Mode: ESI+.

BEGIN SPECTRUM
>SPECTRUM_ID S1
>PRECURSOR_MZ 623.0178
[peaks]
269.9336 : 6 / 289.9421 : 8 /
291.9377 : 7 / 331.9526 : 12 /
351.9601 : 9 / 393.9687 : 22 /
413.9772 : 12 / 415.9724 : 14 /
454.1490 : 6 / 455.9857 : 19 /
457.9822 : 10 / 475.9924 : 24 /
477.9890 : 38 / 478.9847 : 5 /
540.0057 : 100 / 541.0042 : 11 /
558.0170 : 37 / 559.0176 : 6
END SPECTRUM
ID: Likely inorganic or metal-containing ion. Confidence 0.80. RT 8.0 min.

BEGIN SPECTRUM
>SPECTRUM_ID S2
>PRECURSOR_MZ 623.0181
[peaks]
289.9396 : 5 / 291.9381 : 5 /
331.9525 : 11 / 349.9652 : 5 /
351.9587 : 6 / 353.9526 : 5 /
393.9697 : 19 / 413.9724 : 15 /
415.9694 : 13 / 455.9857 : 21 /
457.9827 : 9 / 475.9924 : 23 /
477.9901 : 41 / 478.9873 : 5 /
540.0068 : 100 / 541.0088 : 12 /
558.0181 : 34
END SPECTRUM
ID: Likely inorganic or metal-containing ion. Confidence 0.80. RT 8.5 min.

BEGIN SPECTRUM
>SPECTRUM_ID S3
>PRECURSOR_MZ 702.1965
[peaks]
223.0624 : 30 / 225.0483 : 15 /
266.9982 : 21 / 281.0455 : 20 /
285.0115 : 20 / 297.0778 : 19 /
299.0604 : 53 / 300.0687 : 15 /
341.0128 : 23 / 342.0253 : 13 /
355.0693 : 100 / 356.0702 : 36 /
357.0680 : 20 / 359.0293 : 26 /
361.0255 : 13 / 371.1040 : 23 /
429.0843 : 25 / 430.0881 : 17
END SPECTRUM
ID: Likely siloxane background ion. A better scan would help confirm this. Confidence 0.93. RT 13.0 min.

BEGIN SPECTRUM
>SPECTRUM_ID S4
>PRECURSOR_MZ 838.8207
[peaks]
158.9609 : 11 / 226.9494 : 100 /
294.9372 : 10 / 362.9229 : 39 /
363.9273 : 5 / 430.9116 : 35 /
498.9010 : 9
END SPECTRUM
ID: Likely salt cluster ion: C9H8O17F12P2Na7+. Confidence 0.76. RT 14.2 min.

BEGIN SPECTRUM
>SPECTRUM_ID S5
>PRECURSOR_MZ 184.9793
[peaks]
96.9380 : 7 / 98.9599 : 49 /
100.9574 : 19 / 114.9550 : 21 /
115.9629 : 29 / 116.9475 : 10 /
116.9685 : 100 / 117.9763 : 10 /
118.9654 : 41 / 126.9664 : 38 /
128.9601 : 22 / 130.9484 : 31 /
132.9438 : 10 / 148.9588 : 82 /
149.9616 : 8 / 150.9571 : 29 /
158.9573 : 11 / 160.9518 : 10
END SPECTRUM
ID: Likely inorganic or metal-containing ion. Confidence 0.80. RT 14.4 min.

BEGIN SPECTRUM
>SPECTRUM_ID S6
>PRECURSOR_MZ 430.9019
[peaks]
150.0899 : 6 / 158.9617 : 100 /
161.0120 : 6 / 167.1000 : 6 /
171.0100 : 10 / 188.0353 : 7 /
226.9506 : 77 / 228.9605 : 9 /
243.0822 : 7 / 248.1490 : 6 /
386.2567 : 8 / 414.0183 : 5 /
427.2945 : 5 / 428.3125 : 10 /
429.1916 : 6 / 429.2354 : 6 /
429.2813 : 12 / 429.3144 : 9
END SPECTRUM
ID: Likely inorganic or metal-containing ion. A better scan would help confirm this. Confidence 0.78. RT 20.3 min.

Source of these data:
Organism: Pseudoalteromonas sp. with Aspergillus fumigatus
Mass spectrometer: maXis
Treatment: co-culture with Aspergillus fumigatus
Extract: ethyl acetate
Strain: CO133X
Medium: M1 agar
Project: Pseudoalteromonas sp. genome mining.
